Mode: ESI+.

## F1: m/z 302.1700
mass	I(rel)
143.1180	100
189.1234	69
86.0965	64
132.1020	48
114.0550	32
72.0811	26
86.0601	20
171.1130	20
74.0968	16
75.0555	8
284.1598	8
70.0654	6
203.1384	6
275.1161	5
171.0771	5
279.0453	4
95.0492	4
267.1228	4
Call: C13H24N3O5+; most likely C13H23N3O5 as [M+H]+. No structure assigned. Estimated probability 0.72. RT 1.9 min.
Peaks:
- 70.0654 C4H8N+
- 72.0811 C4H10N+
- 74.0968 C4H12N+
- 75.0555 C2H7N2O+
- 86.0601 C4H8NO+
- 86.0965 C5H12N+
- 95.0492 C6H7O+
- 114.0550 C5H8NO2+ (loss of C8H16N2O3)
- 132.1020 C6H14NO2+ (loss of C7H10N2O3)
- 143.1180 C7H15N2O+ (loss of C6H9NO4)
- 171.0771 C7H11N2O3+ (loss of C6H13NO2)
- 171.1130 C8H15N2O2+ (loss of C5H9NO3)
- 189.1234 C8H17N2O3+ (loss of C5H7NO2)
- 203.1384 C9H19N2O3+ (loss of C4H5NO2)
- 284.1598 C13H22N3O4+ (loss of H2O)

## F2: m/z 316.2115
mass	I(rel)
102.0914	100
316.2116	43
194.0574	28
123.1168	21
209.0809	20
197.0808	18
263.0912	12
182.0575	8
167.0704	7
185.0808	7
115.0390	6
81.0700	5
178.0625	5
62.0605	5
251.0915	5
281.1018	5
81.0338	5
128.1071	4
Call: C16H30NO5+; most likely C16H29NO5 as [M+H]+. No structure assigned. A better scan would help confirm this. Estimated probability 0.91. RT 1.8 min.
Ranked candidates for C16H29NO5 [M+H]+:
- COC(=O)CCC(=O)OCCN1C(C)(C)CC(O)CC1(C)C, p=0.40
- C=C(CC(=O)OC)OOCCN1C(C)(C)CC(O)CC1(C)C, p=0.04
- something else, p=0.56
Peaks:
- 62.0605 C2H8NO+
- 81.0338 C5H5O+
- 81.0700 C6H9+
- 102.0914 C5H12NO+
- 115.0390 C5H7O3+
- 123.1168 C9H15+ (loss of C7H15NO5)
- 128.1071 C7H14NO+ (loss of C9H16O4)
- 167.0704 C9H11O3+ (loss of C7H19NO2)
- 185.0808 C9H13O4+ (loss of C7H17NO)
- 316.2116 precursor

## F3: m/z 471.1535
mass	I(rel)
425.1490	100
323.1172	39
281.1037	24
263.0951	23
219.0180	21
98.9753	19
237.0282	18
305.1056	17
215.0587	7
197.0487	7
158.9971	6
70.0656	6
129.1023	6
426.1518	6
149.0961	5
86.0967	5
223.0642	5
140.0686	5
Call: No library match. Candidate ion formulas, none certain: C19H27N4O8S+ 0.09. Losses from the precursor: CH2O2 to 425.1490. Fragments with one fitting formula: 86.0967 C5H12N+, 70.0656 C4H8N+. RT 1.9 min.

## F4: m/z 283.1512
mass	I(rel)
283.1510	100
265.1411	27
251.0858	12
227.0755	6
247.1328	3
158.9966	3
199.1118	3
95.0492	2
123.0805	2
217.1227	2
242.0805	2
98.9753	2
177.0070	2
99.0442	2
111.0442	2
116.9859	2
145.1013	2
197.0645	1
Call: Best ion formula, uncertain: C13H24NaO5+. A better scan would help confirm this. RT 2.1 min.

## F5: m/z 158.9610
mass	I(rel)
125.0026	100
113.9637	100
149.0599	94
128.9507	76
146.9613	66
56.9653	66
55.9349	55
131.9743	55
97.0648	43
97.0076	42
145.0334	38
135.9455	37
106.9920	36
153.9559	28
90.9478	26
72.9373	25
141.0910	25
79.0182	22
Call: Reads as iron adduct ion (FeC3H5NO3+). Estimated probability 0.97. RT 1.8 min.

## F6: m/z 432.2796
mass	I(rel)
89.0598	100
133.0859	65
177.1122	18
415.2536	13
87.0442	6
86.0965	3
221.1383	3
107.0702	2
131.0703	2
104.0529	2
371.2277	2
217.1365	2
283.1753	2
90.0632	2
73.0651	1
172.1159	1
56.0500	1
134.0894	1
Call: [M+NH4]+ of C18H38O10, probably Nonaethylene glycol, OCCOCCOCCOCCOCCOCCOCCOCCOCCO. Class: Organooxygen compounds. Estimated probability 0.88. RT 2.1 min.
Ranked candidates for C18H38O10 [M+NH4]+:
- Nonaethylene glycol, OCCOCCOCCOCCOCCOCCOCCOCCOCCO, p=0.88
- something else, p=0.12
Peaks:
- 87.0442 C4H7O2+
- 89.0598 C4H9O2+ (*CCOCCO)
- 133.0859 C6H13O3+ (*CCOCCOCCO)
- 177.1122 C8H17O4+ (*CCOCCOCCOCCO)
- 415.2536 C18H39O10+ (loss of NH3)

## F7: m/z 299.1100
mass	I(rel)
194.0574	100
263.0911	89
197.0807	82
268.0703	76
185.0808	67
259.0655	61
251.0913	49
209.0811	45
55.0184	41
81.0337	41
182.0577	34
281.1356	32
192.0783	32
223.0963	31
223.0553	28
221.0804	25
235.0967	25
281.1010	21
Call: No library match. Formula: undetermined. Losses from the precursor: H2O to 281.1010. Fragments with one fitting formula: 81.0337 C5H5O+, 55.0184 C3H3O+. RT 1.7 min.

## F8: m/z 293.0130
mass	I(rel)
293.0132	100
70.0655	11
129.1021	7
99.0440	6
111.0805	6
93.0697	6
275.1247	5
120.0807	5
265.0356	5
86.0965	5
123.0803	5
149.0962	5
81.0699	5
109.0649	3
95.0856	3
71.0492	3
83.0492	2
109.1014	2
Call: Ion formula C9H10N4NaO2S2+; adduct and structure open. Another ion of the same compound would help confirm this. RT 2.1 min.

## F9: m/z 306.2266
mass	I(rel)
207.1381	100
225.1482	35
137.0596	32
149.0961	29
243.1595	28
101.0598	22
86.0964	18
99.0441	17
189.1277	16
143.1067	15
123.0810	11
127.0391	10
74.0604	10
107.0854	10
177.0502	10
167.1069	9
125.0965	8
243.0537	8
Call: C15H32NO5+; most likely C15H28O5 as [M+NH4]+. No structure assigned. Estimated probability 0.75. RT 1.9 min.
Peaks:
- 99.0441 C5H7O2+
- 101.0598 C5H9O2+
- 107.0854 C8H11+ (loss of C7H21NO5)
- 123.0810 C8H11O+ (loss of C7H21NO4)
- 125.0965 C8H13O+ (loss of C7H19NO4)
- 127.0391 C6H7O3+ (loss of C9H25NO2)
- 137.0596 C8H9O2+ (loss of C7H23NO3)
- 143.1067 C8H15O2+ (loss of C7H17NO3)
- 149.0961 C10H13O+ (loss of C5H19NO4)
- 167.1069 C10H15O2+ (loss of C5H17NO3)
- 189.1277 C13H17O+ (loss of C2H15NO4)
- 207.1381 C13H19O2+ (loss of C2H13NO3)
- 225.1482 C13H21O3+ (loss of C2H11NO2)
- 243.1595 C13H23O4+ (loss of C2H9NO)

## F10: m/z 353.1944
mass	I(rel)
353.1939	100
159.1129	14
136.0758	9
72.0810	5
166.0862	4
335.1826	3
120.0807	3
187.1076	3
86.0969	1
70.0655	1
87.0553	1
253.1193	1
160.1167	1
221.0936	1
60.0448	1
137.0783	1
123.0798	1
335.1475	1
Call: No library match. Candidate ion formulas, none certain: C15H25N6O4+ 0.26. Fragments with one fitting formula: 120.0807 C8H10N+, 87.0553 C3H7N2O+, 86.0969 C5H12N+, 72.0810 C4H10N+, 70.0655 C4H8N+. Commonly read as 120.0807 (phenylalanine immonium), though other structures fit. RT 2.1 min.

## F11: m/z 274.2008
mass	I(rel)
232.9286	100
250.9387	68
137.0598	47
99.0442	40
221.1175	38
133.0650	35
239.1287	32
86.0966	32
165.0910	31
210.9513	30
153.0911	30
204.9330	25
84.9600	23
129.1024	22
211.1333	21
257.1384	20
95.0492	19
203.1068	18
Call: Best ion formula, uncertain: C14H28NO4+. A better scan would help confirm this. Some main peaks are unassigned, so the spectrum may be mixed. RT 2.0 min.

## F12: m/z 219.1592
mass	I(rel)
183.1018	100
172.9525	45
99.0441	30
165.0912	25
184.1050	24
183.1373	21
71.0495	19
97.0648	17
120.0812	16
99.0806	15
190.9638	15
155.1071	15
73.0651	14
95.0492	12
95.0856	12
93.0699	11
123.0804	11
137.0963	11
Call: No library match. Formula: undetermined. Losses from the precursor: 2 H2O to 183.1373. Fragments with one fitting formula: 120.0812 C8H10N+, 73.0651 C4H9O+, 71.0495 C4H7O+. Commonly read as 120.0812 (phenylalanine immonium), though other structures fit. RT 1.9 min.

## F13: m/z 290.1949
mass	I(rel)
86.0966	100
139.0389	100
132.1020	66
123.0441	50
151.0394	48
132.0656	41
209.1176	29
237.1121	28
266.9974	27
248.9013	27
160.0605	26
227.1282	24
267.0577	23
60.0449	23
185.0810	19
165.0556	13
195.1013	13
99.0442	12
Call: Best ion formula, uncertain: C14H28NO5+. A better scan would help confirm this. Estimated probability 0.75. RT 1.8 min.
Peaks:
- 60.0449 C2H6NO+
- 86.0966 C5H12N+
- 99.0442 C5H7O2+ (loss of C9H21NO3)
- 123.0441 C7H7O2+ (loss of C7H21NO3)
- 132.0656 C5H10NO3+ (loss of C9H18O2)
- 132.1020 C6H14NO2+ (loss of C8H14O3)
- 139.0389 C7H7O3+ (loss of C7H21NO2)
- 151.0394 C8H7O3+ (loss of C6H21NO2)
- 160.0605 C6H10NO4+ (loss of C8H18O)
- 195.1013 C11H15O3+ (loss of C3H13NO2)
- 209.1176 C12H17O3+ (loss of C2H11NO2)
- 227.1282 C12H19O4+ (loss of C2H9NO)

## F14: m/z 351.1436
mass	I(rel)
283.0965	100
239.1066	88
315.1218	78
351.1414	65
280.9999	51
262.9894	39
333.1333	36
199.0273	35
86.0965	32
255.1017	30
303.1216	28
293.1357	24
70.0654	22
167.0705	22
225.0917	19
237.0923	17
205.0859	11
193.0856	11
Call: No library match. Formula: undetermined. Losses from the precursor: H2O to 333.1333, 2 H2O to 315.1218, C6H10O4 to 205.0859. Fragments with one fitting formula: 86.0965 C5H12N+, 70.0654 C4H8N+. Commonly read as 86.0965 (leucine or isoleucine immonium), 70.0654 (proline immonium), though other structures fit. RT 2.0 min.

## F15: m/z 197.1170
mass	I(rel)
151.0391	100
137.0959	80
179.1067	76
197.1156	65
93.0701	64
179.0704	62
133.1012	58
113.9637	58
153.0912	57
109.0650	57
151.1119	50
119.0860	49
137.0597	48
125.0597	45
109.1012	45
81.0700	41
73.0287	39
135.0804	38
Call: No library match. Formula: undetermined. Losses from the precursor: H2O to 179.1067, CH2O2 to 151.1119, C2H4O2 to 137.0959, CH2O2 + H2O to 133.1012. Fragments with one fitting formula: 133.1012 C10H13+, 119.0860 C9H11+, 109.1012 C8H13+, 109.0650 C7H9O+, 93.0701 C7H9+, 81.0700 C6H9+, 73.0287 C3H5O2+. RT 2.0 min.

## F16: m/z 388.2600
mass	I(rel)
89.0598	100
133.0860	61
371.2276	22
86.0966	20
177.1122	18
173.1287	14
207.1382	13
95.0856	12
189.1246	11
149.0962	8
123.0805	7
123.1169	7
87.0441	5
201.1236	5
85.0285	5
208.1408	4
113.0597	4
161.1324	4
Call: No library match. Formula: undetermined. Fragments with one fitting formula: 123.1169 C9H15+, 95.0856 C7H11+, 89.0598 C4H9O2+, 87.0441 C4H7O2+, 86.0966 C5H12N+. Commonly read as 89.0598 (polyethylene glycol unit), 86.0966 (leucine or isoleucine immonium), though other structures fit. RT 1.9 min.

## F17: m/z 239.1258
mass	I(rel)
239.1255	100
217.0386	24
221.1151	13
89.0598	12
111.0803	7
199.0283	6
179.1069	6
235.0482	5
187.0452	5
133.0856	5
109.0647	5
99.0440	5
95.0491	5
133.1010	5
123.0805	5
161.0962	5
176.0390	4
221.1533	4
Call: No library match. Formula: undetermined. Losses from the precursor: H2O to 221.1151. Fragments with one fitting formula: 133.1010 C10H13+, 89.0598 C4H9O2+. Commonly read as 89.0598 (polyethylene glycol unit), though other structures fit. RT 1.8 min.

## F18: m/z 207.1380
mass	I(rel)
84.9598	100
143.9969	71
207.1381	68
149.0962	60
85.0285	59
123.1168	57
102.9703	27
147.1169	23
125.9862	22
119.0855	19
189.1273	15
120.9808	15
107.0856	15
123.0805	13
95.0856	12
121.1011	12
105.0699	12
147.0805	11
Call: Ion formula C13H19O2+; adduct and structure open. Estimated probability 1.00. RT 1.9 min.
Peaks:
- 85.0285 C4H5O2+ (loss of C9H14)
- 95.0856 C7H11+ (loss of C6H8O2)
- 105.0699 C8H9+ (loss of C5H10O2)
- 107.0856 C8H11+ (loss of C5H8O2)
- 119.0855 C9H11+ (loss of C4H8O2)
- 123.0805 C8H11O+ (loss of C5H8O)
- 123.1168 C9H15+ (loss of C4H4O2)
- 147.0805 C10H11O+ (loss of C3H8O)
- 147.1169 C11H15+ (loss of C2H4O2)
- 149.0962 C10H13O+ (loss of C3H6O)
- 189.1273 C13H17O+ (loss of H2O)
- 207.1381 precursor

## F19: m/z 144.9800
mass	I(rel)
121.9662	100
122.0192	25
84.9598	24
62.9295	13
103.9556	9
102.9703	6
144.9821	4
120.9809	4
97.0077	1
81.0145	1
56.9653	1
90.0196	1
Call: Reads as inorganic or metal-containing ion. Estimated probability 0.80. RT 1.9 min.

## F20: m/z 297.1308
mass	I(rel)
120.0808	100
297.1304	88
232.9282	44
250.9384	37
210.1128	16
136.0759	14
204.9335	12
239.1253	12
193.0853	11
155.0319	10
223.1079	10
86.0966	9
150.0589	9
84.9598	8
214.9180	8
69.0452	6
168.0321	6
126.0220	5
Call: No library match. Formula: undetermined. Fragments with one fitting formula: 120.0808 C8H10N+, 86.0966 C5H12N+, 69.0452 C3H5N2+. Commonly read as 120.0808 (phenylalanine immonium), though other structures fit. RT 1.9 min.

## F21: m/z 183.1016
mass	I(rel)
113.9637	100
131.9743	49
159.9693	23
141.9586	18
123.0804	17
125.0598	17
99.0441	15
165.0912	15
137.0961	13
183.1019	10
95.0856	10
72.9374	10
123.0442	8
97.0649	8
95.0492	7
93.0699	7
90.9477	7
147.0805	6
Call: C10H15O3+; most likely C10H14O3 as [M+H]+. No structure assigned. Some main peaks are unassigned, so the spectrum may be mixed. RT 2.0 min.

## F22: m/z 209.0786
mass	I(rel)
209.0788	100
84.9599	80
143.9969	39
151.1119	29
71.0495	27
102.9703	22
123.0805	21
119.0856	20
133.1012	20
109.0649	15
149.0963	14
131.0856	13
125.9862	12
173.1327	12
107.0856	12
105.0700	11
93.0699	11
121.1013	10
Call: Best ion formula, uncertain: C9H14NaO4+. RT 2.0 min.

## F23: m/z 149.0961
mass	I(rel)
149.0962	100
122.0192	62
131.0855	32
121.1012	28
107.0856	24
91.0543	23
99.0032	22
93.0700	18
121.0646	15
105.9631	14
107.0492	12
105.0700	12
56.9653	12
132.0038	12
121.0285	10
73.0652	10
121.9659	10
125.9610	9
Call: Ion formula C10H13O+; adduct and structure open. Estimated probability 1.00. RT 1.9 min.
Peaks:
- 73.0652 C4H9O+ (loss of C6H4)
- 91.0543 C7H7+ (loss of C3H6O)
- 93.0700 C7H9+ (loss of C3H4O)
- 105.0700 C8H9+ (loss of C2H4O)
- 107.0492 C7H7O+ (loss of C3H6)
- 107.0856 C8H11+ (loss of C2H2O)
- 121.0646 C8H9O+ (loss of C2H4)
- 131.0855 C10H11+ (loss of H2O)
- 149.0962 precursor

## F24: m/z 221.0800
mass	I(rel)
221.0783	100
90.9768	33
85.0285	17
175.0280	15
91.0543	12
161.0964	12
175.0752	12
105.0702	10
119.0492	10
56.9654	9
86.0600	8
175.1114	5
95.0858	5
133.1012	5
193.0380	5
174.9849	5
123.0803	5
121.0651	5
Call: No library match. Formula: undetermined. Losses from the precursor: CH2O2 to 175.0752. Fragments with one fitting formula: 133.1012 C10H13+, 121.0651 C8H9O+, 105.0702 C8H9+, 95.0858 C7H11+, 91.0543 C7H7+, 86.0600 C4H8NO+, 85.0285 C4H5O2+. Commonly read as 91.0543 (benzyl or tropylium), though other structures fit. RT 1.9 min.

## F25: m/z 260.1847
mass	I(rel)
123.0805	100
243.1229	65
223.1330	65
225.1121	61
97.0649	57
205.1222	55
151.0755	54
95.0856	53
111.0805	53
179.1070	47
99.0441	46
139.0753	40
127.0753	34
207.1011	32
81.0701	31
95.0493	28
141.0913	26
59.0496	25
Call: C13H26NO4+; most likely C13H22O4 as [M+NH4]+. No structure assigned. Estimated probability 0.76. RT 2.0 min.
Peaks:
- 59.0496 C3H7O+
- 81.0701 C6H9+ (loss of C7H17NO4)
- 95.0493 C6H7O+ (loss of C7H19NO3)
- 95.0856 C7H11+ (loss of C6H15NO4)
- 97.0649 C6H9O+ (loss of C7H17NO3)
- 99.0441 C5H7O2+ (loss of C8H19NO2)
- 111.0805 C7H11O+ (loss of C6H15NO3)
- 123.0805 C8H11O+ (loss of C5H15NO3)
- 127.0753 C7H11O2+ (loss of C6H15NO2)
- 139.0753 C8H11O2+ (loss of C5H15NO2)
- 141.0913 C8H13O2+ (loss of C5H13NO2)
- 179.1070 C11H15O2+ (loss of C2H11NO2)

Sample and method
Sample origin: Homo sapiens
Acquired on: Q Exactive
Preparation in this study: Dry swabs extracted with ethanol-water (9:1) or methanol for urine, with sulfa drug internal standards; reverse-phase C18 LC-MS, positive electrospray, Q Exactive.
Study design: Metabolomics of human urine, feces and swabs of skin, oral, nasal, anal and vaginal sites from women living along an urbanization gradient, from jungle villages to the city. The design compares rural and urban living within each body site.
Extract: ethanol-water (9:1)
Method: C18 positive ESI, Q Exactive
Clinical group: healthy
Material: vagina
Title: Amerindians UrbanizationGradient
MassIVE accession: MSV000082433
